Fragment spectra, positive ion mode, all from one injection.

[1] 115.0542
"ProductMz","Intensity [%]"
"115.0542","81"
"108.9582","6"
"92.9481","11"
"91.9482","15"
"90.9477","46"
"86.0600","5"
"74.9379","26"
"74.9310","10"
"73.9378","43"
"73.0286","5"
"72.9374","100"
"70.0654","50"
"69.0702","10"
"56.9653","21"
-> Unassigned. It comes off at 198 s.

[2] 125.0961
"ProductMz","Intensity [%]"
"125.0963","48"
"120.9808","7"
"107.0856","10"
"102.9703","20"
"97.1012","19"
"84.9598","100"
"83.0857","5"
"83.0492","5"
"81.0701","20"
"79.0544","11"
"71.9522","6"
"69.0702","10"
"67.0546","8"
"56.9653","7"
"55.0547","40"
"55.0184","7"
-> C8H13O+; most likely C8H12O as [M+H]+. No structure assigned. It comes off at 194 s.

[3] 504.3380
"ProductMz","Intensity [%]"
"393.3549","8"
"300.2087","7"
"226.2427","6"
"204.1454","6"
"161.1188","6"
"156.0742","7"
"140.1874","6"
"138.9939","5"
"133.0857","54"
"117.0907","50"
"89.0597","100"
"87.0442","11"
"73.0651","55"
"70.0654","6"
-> [M+NH4]+ of C22H46O11; best candidate, uncertain: CCOCCOCCOCCOCCOCCOCCOCCOCCOCCOCCO. It comes off at 198 s.
Structure candidates for C22H46O11 [M+NH4]+, most likely first: CCOCCOCCOCCOCCOCCOCCOCCOCCOCCOCCO: 60%; not listed: 40%
Assigned peaks: 133.0857 C6H13O3+; 117.0907 C6H13O2+; 89.0597 C4H9O2+; 87.0442 C4H7O2+; 73.0651 C4H9O+

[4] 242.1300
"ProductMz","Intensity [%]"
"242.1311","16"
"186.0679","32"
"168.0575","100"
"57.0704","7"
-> Likely threo-Dihydrobupropion, CC(NC(C)(C)C)C(O)c1cccc(Cl)c1 (C13H20ClNO, [M+H]+). It comes off at 196 s.
Structure candidates for C13H20ClNO [M+H]+, most likely first: threo-Dihydrobupropion, CC(NC(C)(C)C)C(O)c1cccc(Cl)c1: 87%; not listed: 13%
Assigned peaks: 242.1311 C13H21ClNO+ (precursor); 186.0679 C9H13ClNO+ (C4H8 lost); 168.0575 C9H11ClN+ (C4H10O lost); 57.0704 C4H9+

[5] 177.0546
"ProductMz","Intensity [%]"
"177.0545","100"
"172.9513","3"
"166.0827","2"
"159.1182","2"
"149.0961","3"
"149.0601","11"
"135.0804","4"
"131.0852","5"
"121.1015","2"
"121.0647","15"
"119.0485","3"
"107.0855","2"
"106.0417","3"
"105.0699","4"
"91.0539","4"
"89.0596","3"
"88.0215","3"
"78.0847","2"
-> C10H9O3+; most likely C10H8O3 as [M+H]+. No structure assigned. It comes off at 193 s.
Structure candidates for C10H8O3 [M+H]+, most likely first: 4-Methylumbelliferone, Cc1cc(=O)oc2cc(O)ccc12: 13%; 3,6-dimethyl-1-benzofuran-4,7-dione, CC1=CC(=O)c2c(C)coc2C1=O: 4%; 3,5-dimethyl-1-benzofuran-4,7-dione, CC1=CC(=O)c2occ(C)c2C1=O: 3%; not listed: 80%
Assigned peaks: 177.0545 C10H9O3+ (precursor); 149.0601 C9H9O2+ (CO lost); 121.0647 C8H9O+ (C2O2 lost); 119.0485 C8H7O+ (C2H2O2 lost); 106.0417 C7H6O+•; 105.0699 C8H9+ (C2O3 lost); 91.0539 C7H7+ (C3H2O3 lost)

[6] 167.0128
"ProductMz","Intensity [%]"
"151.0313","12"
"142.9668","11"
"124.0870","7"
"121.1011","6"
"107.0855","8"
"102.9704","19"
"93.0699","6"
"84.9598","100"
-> Probably not a sample metabolite as such: calcium adduct ion, CaC5H7N2O2+. A better scan would help confirm this. It comes off at 193 s.

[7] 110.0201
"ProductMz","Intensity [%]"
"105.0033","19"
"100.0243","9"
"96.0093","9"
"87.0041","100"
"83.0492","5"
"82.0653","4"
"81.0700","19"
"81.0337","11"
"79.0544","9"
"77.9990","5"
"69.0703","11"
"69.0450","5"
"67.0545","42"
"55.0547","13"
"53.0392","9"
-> Probably not a sample metabolite as such: magnesium adduct ion, MgC2H4N3O+. A better scan would help confirm this. It comes off at 198 s.

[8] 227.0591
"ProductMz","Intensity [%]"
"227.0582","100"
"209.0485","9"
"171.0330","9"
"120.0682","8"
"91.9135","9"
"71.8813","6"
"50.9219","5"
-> Reads as metal adduct ion. A better scan would help confirm this. It comes off at 195 s.

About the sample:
Organism: Homo sapiens
Mass spectrometer: Q Exactive
Study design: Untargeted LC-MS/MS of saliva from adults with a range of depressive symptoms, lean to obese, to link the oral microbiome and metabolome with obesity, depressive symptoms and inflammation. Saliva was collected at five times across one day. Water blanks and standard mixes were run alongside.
Time: 10:00 h
Material: saliva
Extract: 80% methanol
Title: SEED - Saliva Dataset
Tags: saliva, human, SEED
